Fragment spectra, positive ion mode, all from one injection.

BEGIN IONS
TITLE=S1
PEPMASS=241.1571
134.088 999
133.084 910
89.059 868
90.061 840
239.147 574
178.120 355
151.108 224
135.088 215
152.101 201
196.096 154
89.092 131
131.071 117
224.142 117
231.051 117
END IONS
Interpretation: Fragments with one fitting formula: 131.071 C6H11O3+. tR 1.8 min.

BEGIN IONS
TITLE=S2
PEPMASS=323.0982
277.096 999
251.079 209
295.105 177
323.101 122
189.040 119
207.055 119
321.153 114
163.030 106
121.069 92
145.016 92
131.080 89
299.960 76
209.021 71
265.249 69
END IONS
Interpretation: Best ion formula, uncertain: C11H20N2O7P+. This scan alone may not settle the call. tR 1.8 min.

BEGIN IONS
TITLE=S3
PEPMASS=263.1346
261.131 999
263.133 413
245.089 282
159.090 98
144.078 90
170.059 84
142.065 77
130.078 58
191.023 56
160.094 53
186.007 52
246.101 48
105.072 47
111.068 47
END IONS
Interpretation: Best ion formula, uncertain: C12H20N2NaO3+. This ion alone may not settle the call. tR 1.8 min.

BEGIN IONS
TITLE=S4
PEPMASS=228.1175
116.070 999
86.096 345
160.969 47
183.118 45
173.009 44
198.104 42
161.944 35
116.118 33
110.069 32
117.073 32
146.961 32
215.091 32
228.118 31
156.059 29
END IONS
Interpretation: Fragments with one fitting formula: 86.096 C5H12N+. Often a marker: 86.096 (leucine or isoleucine immonium); isomers are possible. tR 1.9 min.

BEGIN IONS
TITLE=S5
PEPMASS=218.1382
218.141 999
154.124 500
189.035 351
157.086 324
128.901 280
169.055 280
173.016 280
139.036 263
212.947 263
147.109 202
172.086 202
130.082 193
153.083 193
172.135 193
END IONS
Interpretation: The ion is C10H20NO4+. tR 1.9 min.

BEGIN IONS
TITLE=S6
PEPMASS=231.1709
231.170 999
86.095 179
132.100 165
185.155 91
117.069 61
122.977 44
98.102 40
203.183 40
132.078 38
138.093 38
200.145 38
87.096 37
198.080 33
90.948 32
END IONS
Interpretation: The ion is C11H23N2O3+. This scan alone may not settle the call. tR 1.9 min.

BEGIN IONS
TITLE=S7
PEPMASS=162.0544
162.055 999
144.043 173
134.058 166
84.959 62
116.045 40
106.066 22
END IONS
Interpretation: Best ion formula, uncertain: C9H8NO2+. This scan alone may not settle the call. tR 2.0 min.

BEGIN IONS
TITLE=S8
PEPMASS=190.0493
162.054 999 C9H8NO2+ (loss of CO)
144.044 101 C9H6NO+ (loss of CH2O2)
158.085 99
148.037 93
153.107 79
177.056 79
118.065 71 C8H8N+ (loss of C2O3)
172.104 71
121.966 68
190.051 63 C10H8NO3+ precursor
163.062 60
167.979 52
END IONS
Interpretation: C10H8NO3+; most likely C10H7NO3 as [M+H]+. No structure assigned. This scan alone may not settle the call. Confidence 0.80. tR 2.1 min.
Structure candidates for C10H7NO3 [M+H]+, most likely first: Kynurenic acid, O=C(O)c1cc(=O)c2ccccc2[nH]1: 0.12 | none of these: 0.88

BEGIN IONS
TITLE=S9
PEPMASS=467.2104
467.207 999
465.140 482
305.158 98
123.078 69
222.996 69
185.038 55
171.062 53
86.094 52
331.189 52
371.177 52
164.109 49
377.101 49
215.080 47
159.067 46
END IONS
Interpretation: Best ion formula, uncertain: C18H36NaO12+. This ion alone may not settle the call. tR 2.1 min.

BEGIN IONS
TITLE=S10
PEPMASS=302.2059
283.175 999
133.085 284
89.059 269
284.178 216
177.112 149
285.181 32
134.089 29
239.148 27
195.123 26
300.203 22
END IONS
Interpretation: Likely magnesium adduct ion: MgC16H31O2Na+. Confidence 0.53. tR 2.1 min.

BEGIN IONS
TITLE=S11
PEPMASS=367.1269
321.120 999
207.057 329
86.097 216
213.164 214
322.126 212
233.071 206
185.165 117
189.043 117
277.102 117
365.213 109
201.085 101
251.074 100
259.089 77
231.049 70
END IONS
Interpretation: Best ion formula, uncertain: C20H19N2O5+. This scan alone may not settle the call. tR 2.1 min.

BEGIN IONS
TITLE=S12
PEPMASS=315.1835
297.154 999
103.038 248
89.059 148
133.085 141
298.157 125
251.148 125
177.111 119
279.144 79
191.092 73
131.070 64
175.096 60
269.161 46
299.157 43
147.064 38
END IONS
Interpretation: Likely magnesium adduct ion: MgC15H31O3S+. Confidence 0.50. tR 2.2 min.

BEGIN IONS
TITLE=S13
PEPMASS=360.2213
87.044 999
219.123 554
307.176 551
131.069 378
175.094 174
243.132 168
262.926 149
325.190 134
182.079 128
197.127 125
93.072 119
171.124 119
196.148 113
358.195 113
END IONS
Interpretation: Fragments with one fitting formula: 87.044 C4H7O2+. tR 2.2 min.

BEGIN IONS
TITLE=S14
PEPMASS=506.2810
327.201 999 C14H31O8+
506.279 458 C20H44NO13+ precursor
133.085 242 C6H13O3+
487.183 179
328.204 137
486.251 113
349.185 100
177.110 97
382.148 95
407.236 79
89.057 76
370.654 73
503.160 71
423.170 70
END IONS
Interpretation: C20H44NO13+; most likely C20H40O13 as [M+NH4]+. No structure assigned. Likely class: Organooxygen compounds. This scan alone may not settle the call. Confidence 0.83. tR 2.3 min.
Structure candidates for C20H40O13 [M+NH4]+, most likely first: OCCOCCOCCOCCOCCOCCOCCOC1OC(CO)C(O)C(O)C1O (in silico): 0.16 | none of these: 0.84

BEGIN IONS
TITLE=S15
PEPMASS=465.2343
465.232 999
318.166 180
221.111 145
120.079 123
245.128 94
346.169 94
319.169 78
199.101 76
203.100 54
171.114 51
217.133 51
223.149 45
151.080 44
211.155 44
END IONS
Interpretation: Best ion formula, uncertain: C22H33N4O7+. tR 2.3 min.

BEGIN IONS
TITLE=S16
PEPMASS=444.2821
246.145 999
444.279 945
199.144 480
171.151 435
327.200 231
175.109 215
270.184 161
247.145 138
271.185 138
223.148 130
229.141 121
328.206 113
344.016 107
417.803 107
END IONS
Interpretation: No confident match or formula. tR 2.3 min.

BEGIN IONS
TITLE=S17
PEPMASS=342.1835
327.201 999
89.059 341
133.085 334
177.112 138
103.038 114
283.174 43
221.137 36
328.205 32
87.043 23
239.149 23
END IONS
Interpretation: Likely magnesium adduct ion: MgC18H28N3S+. Confidence 0.64. tR 2.4 min.

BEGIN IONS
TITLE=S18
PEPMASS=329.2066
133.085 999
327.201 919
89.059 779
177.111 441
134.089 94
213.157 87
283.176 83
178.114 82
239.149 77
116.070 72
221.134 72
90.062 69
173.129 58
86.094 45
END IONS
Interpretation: Fragments with one fitting formula: 116.070 C5H10NO2+, 89.059 C4H9O2+. Often a marker: 89.059 (polyethylene glycol unit); isomers are possible. tR 2.4 min.

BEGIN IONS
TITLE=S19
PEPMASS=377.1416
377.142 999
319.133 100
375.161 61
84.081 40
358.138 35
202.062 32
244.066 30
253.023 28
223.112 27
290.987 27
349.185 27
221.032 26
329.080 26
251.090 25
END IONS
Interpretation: Fragments with one fitting formula: 84.081 C5H10N+. Often a marker: 84.081 (lysine or pipecolate immonium); isomers are possible. tR 2.4 min.

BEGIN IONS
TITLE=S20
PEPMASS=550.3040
371.229 999
550.307 490 C22H48NO14+ precursor
318.165 402
437.240 397 C20H37O10+
531.213 294
133.085 214 C6H13O3+
534.255 142
177.110 138
532.219 136
171.112 121
371.188 121 C15H31O10+
282.146 84
547.181 83
300.157 77 C18H22NO3+
END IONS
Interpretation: Best ion formula, uncertain: C22H48NO14+. This scan alone may not settle the call. Confidence 0.71. tR 2.4 min.

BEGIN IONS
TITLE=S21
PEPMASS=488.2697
488.271 999 C21H38N5O8+ precursor
286.139 600 C12H20N3O5+
357.178 468
187.070 228 C7H11N2O4+
358.185 202
159.077 177 C6H11N2O3+
258.108 159 C10H16N3O5+
171.110 153
470.258 121 C21H36N5O7+ (loss of H2O)
143.118 110 C7H15N2O+
141.065 86 C6H9N2O2+
318.171 84 C18H24NO4+
230.113 82 C9H16N3O4+
132.101 74 C6H14NO2+
END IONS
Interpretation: Best ion formula, uncertain: C21H38N5O8+. Confidence 0.63. tR 2.4 min.

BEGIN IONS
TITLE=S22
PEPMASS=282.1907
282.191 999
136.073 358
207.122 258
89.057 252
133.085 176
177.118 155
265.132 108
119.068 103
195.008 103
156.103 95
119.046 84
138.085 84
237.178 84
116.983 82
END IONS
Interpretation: Best ion formula, uncertain: C12H28NO6+. This scan alone may not settle the call. tR 2.4 min.

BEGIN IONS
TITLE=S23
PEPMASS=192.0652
146.059 999 C9H8NO+ (loss of CH2O2)
174.053 354
192.066 290 C10H10NO3+ precursor
128.050 94 C9H6N+ (loss of CH2O2 + H2O)
147.063 69
175.058 52
174.024 22
END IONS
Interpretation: [M+H]+ of C10H9NO3; best candidate, uncertain: (2-oxo-2,3-dihydro-1H-indol-3-yl)acetic acid, O=C(O)CC1C(O)=Nc2ccccc21. This scan alone may not settle the call. Confidence 0.57. tR 2.4 min.
Structure candidates for C10H9NO3 [M+H]+, most likely first: (2-oxo-2,3-dihydro-1H-indol-3-yl)acetic acid, O=C(O)CC1C(O)=Nc2ccccc21: 0.57 | 5-hydroxyindole-3-acetic acid, O=C(O)Cc1c[nH]c2ccc(O)cc12: 0.04 | none of these: 0.39

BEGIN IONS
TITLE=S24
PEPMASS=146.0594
146.061 999 C9H8NO+ precursor
128.049 361 C9H6N+ (loss of H2O)
129.053 71
117.069 51
115.051 30
118.061 30
105.043 27
104.007 21
END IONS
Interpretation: The ion is C9H8NO+. This scan alone may not settle the call. Confidence 0.97. tR 2.4 min.

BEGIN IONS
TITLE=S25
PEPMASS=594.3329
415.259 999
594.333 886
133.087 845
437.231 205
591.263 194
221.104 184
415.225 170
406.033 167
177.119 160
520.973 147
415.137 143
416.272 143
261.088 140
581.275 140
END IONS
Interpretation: The ion is C24H52NO15+. This scan alone may not settle the call. tR 2.5 min.

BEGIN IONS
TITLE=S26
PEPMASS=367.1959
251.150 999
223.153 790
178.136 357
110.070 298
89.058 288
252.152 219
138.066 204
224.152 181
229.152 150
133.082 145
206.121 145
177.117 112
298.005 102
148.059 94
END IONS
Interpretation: Best ion formula, uncertain: C16H31O9+. This scan alone may not settle the call. tR 2.5 min.

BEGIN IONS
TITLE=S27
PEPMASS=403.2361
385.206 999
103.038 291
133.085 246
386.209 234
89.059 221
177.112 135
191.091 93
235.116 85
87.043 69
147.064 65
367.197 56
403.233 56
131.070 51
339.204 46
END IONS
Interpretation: Likely magnesium adduct ion: MgC14H36N4O6Na+. Confidence 0.73. tR 2.5 min.

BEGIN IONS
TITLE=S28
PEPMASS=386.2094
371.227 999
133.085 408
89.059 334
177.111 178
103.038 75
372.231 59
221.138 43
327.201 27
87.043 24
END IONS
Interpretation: Likely magnesium adduct ion: MgC13H34N2O9+. This scan alone may not settle the call. Confidence 0.65. tR 2.5 min.

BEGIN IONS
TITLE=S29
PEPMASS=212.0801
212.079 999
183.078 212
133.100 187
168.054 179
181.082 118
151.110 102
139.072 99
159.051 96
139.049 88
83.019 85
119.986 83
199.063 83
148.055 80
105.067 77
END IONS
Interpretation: Fragments with one fitting formula: 133.100 C10H13+. tR 2.5 min.

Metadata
Species: Homo sapiens
MS platform: maXis
Study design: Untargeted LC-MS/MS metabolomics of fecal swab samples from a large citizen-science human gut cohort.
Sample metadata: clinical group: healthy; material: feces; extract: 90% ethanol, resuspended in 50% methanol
Project: AmericanGut3K dataset
